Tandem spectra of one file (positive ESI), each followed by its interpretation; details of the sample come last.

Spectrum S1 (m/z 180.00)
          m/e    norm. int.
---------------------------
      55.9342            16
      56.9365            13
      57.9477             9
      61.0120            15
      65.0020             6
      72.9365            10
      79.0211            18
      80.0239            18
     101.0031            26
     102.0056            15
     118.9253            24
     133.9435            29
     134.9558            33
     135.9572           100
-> Reads as inorganic or metal-containing ion. Confidence 0.80. Retention 87 s.

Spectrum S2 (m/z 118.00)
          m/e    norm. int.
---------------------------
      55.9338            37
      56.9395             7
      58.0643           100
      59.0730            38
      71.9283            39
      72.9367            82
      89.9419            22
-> Reads as inorganic or metal-containing ion. Confidence 0.80. Retention 87 s.

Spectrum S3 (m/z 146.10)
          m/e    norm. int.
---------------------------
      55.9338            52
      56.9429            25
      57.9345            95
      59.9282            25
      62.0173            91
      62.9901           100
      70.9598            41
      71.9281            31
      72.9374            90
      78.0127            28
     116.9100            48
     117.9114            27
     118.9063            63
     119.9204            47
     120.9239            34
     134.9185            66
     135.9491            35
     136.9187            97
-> Reads as inorganic or metal-containing ion. A better scan would help confirm this. Confidence 0.78. Retention 87 s.

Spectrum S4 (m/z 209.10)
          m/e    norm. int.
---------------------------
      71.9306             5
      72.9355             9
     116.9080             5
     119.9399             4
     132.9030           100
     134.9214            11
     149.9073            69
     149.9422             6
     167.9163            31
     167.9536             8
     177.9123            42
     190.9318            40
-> Reads as inorganic or metal-containing ion. Confidence 0.80. Retention 88 s.

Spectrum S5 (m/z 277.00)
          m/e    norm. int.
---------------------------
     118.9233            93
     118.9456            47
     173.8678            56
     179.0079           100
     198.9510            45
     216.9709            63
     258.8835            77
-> Reads as inorganic or metal-containing ion. A better scan would help confirm this. Confidence 0.78. Retention 87 s.

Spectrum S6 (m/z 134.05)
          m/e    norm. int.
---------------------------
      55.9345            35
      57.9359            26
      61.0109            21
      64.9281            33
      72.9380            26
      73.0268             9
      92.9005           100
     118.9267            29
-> Reads as inorganic or metal-containing ion. A better scan would help confirm this. Confidence 0.78. Retention 86 s.

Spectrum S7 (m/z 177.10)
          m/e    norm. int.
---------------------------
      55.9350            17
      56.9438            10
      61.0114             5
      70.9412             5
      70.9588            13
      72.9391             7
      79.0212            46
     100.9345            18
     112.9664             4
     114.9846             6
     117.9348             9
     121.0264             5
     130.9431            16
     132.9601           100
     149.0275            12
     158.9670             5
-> Reads as inorganic or metal-containing ion. Confidence 0.80. Retention 87 s.

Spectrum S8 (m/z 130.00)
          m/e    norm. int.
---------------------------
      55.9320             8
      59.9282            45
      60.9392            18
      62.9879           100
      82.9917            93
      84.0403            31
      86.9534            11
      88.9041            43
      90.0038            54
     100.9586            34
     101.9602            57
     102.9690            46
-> Reads as inorganic or metal-containing ion. A better scan would help confirm this. Confidence 0.78. Retention 87 s.

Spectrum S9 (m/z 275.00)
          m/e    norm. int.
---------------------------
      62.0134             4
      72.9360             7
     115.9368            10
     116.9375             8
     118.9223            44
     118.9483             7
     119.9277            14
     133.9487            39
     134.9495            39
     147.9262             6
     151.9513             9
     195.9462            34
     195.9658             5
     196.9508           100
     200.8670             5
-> Reads as inorganic or metal-containing ion. Confidence 0.80. Retention 88 s.

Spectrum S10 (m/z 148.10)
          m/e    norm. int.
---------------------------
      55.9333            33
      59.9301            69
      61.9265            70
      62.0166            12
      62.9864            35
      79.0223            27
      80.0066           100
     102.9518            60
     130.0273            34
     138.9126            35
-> Reads as inorganic or metal-containing ion. A better scan would help confirm this. Confidence 0.78. Retention 86 s.

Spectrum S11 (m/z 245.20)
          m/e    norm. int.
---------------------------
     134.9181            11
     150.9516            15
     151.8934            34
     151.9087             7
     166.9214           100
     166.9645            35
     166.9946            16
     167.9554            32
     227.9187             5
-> Reads as inorganic or metal-containing ion. Confidence 0.80. The spectrum may be mixed. Retention 88 s.

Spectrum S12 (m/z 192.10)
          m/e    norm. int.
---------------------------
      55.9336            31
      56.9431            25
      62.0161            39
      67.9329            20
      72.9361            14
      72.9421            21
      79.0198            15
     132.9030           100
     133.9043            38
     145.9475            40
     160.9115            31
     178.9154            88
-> Reads as inorganic or metal-containing ion. A better scan would help confirm this. Confidence 0.78. Retention 86 s.

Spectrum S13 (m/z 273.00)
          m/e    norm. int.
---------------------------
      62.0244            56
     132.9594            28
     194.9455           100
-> Reads as inorganic or metal-containing ion. A better scan would help confirm this. Confidence 0.78. Retention 88 s.

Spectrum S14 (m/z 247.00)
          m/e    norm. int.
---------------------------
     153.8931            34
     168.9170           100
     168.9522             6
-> Reads as inorganic or metal-containing ion. Confidence 0.80. Retention 88 s.

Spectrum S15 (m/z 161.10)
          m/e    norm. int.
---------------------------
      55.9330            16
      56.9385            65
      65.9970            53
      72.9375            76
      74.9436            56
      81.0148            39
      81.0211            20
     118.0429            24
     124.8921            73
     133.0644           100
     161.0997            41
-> Reads as inorganic or metal-containing ion. A better scan would help confirm this. Confidence 0.78. Retention 87 s.

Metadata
MS platform: ABI Sciex 5600 TripleTOF
Run type: standard
This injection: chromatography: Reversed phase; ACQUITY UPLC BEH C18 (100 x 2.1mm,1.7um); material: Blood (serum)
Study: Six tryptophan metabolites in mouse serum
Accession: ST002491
